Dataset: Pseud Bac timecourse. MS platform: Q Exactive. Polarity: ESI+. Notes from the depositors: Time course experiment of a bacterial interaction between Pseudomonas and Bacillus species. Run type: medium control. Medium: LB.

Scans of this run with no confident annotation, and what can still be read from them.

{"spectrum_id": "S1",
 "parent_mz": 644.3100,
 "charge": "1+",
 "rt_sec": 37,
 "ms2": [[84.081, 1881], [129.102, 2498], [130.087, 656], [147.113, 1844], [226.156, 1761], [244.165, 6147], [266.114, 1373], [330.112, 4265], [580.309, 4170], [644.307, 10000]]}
Tentative composition C27H46N7O9S+.
Peaks: m/z 84.081 C5H10N+ | m/z 129.102 C6H13N2O+ | m/z 130.087 C6H12NO2+ | m/z 147.113 C6H15N2O2+ | m/z 226.156 C11H20N3O2+ | m/z 244.165 C11H22N3O3+ | m/z 266.114 C12H16N3O4+ | m/z 580.309 C26H42N7O8+ (CH4OS lost) | m/z 644.307 C27H46N7O9S+ precursor

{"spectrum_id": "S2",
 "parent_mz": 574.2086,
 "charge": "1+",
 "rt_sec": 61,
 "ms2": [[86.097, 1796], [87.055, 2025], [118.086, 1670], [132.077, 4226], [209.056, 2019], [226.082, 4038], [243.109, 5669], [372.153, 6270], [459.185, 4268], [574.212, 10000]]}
Small ions: 118.086 C5H12NO2+, 87.055 C3H7N2O+, 86.097 C5H12N+.

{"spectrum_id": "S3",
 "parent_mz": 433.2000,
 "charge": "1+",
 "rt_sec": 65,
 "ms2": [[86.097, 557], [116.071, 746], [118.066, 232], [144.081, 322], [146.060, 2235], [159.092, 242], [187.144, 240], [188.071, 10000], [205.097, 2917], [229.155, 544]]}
Tentative formulas, best first: C19H33N2O7S+, score 0.73. The first would be C19H32N2O7S as [M+H]+. If C19H33N2O7S+: fragment formulas: 229.155 C11H21N2O3+, 205.097 C11H13N2O2+, 188.071 C11H10NO2+, 146.060 C9H8NO+, 116.071 C5H10NO2+, 86.097 C5H12N+.

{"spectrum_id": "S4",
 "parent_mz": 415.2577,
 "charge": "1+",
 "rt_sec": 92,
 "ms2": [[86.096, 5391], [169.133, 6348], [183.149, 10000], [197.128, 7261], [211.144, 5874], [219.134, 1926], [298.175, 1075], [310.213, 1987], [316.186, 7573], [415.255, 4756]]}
Small ions: 169.133 C9H17N2O+, 86.096 C5H12N+. Often a marker: 86.096 (leucine or isoleucine immonium); isomers are possible.

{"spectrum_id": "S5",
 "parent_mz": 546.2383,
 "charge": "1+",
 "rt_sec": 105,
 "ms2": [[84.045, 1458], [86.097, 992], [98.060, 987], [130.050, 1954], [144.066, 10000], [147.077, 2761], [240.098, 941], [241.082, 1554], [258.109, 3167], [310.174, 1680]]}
Small ions: 147.077 C5H11N2O3+, 144.066 C6H10NO3+, 130.050 C5H8NO3+, 98.060 C5H8NO+, 86.097 C5H12N+, 84.045 C4H6NO+.

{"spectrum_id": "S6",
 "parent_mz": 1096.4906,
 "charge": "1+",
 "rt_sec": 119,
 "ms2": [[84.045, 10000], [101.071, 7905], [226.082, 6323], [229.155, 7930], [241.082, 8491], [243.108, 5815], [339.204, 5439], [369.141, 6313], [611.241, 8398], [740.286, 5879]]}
Small ions: 101.071 C4H9N2O+, 84.045 C4H6NO+. Often a marker: 84.045 (glutamate or glutamine fragment); isomers are possible.

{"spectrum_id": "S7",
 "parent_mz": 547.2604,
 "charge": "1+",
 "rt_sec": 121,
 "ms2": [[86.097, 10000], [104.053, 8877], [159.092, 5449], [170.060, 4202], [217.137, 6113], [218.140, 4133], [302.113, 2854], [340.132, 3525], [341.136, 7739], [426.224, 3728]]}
Likely formula C23H39N5O8S ([M+H]+, ion C23H40N5O8S+). The selected precursor is its M+1 isotope peak.

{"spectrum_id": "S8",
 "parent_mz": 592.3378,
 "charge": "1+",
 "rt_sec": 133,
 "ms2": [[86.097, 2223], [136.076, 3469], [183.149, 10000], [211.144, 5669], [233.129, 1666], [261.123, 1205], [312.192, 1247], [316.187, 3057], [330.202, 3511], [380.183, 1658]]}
Small ions: 136.076 C8H10NO+, 86.097 C5H12N+. Often a marker: 136.076 (tyrosine immonium), 86.097 (leucine or isoleucine immonium); isomers are possible. Tentative formulas, best first: C34H46N3O6+, score 0.34.

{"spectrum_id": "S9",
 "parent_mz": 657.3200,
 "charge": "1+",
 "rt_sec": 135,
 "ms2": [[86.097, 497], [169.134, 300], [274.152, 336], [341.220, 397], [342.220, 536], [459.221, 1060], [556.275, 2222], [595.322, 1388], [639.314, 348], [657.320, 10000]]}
Likely formula C30H46N6O9 ([M+Na]+, ion C30H46N6NaO9+). This scan alone may not settle the call.
Peaks: m/z 86.097 C5H12N+ | m/z 169.134 C9H17N2O+ | m/z 274.152 C13H21N3NaO2+ | m/z 341.220 C19H30N2NaO2+ | m/z 342.220 C23H29NNa+ | m/z 459.221 C21H32N4NaO6+ | m/z 595.322 C29H44N6NaO6+ (CH2O3 lost) | m/z 657.320 C30H46N6NaO9+ precursor
Candidates for C30H46N6O9 [M+Na]+, with the chance of each: CC(C)CC(NC(=O)C1CCCN1C(=O)C1CCC(=O)N1)C(=O)N1CCCC1C(=O)N1CCCC1C(=O)NC(C(=O)O)C(C)O (in silico): 10% | CCC(C)C(NC(=O)C1CCCN1C(=O)C1CCC(=O)N1)C(=O)N1CCCC1C(=O)N1CCCC1C(=O)NC(C(=O)O)C(C)O (in silico): 6% | none of these: 84%

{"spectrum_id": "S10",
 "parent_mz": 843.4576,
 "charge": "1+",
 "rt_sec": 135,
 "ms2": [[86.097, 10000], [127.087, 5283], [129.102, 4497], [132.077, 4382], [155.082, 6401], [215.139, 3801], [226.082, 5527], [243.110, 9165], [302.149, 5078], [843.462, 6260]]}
Tentative composition C41H63N8O11+.
Peaks: m/z 86.097 C5H12N+ | m/z 127.087 C6H11N2O+ | m/z 129.102 C6H13N2O+ | m/z 132.077 C4H10N3O2+ | m/z 155.082 C7H11N2O2+ | m/z 215.139 C10H19N2O3+ | m/z 226.082 C9H12N3O4+ | m/z 302.149 C16H20N3O3+ | m/z 843.462 C41H63N8O11+ precursor

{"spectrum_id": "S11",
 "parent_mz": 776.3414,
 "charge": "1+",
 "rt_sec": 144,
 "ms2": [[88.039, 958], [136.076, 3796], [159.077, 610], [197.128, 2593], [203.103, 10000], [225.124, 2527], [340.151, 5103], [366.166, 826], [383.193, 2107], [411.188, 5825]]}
Small ions: 159.077 C6H11N2O3+, 136.076 C8H10NO+, 88.039 C3H6NO2+. Often a marker: 136.076 (tyrosine immonium); isomers are possible.

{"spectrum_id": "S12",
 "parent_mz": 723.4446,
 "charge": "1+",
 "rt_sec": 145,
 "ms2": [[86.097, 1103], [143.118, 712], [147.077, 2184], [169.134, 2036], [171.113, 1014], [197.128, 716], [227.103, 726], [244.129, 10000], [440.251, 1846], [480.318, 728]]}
Small ions: 171.113 C8H15N2O2+, 169.134 C9H17N2O+, 147.077 C5H11N2O3+, 143.118 C7H15N2O+, 86.097 C5H12N+.

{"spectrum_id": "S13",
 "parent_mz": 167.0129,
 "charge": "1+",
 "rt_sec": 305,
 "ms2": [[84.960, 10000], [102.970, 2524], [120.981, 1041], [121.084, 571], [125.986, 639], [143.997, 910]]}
Reads as inorganic or metal-containing ion.

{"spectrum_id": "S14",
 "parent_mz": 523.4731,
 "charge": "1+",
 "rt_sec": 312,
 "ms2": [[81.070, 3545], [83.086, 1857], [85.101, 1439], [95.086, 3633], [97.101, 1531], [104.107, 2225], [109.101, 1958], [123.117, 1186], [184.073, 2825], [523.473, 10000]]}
Small ions: 123.117 C9H15+, 109.101 C8H13+, 104.107 C5H14NO+, 97.101 C7H13+, 95.086 C7H11+, 85.101 C6H13+, 83.086 C6H11+, 81.070 C6H9+. Often a marker: 104.107 (choline); isomers are possible.

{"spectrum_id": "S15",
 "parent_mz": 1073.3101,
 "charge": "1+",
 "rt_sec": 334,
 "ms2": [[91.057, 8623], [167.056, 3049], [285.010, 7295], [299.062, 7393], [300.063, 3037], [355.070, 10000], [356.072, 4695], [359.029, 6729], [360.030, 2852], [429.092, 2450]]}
Reads as siloxane background ion.
